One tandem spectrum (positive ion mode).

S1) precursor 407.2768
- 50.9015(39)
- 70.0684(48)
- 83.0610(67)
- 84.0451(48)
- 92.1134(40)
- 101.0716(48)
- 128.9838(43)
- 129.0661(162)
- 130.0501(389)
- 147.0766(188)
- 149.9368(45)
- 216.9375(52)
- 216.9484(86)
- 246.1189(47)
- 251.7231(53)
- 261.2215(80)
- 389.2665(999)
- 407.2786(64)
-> Neutral losses: H2O to 389.2665. Small ions: 147.0766 C5H11N2O3+, 130.0501 C5H8NO3+, 129.0661 C5H9N2O2+, 83.0610 C4H7N2+. tR 841 s.

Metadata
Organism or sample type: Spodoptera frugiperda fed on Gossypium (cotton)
Mass spectrometer: Q Exactive
Preparation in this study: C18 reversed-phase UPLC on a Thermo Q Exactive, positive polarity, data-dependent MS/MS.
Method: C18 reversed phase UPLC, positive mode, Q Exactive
Material: larval midgut content
Dataset: Massive Cotton pos gutcontent faeces
Repository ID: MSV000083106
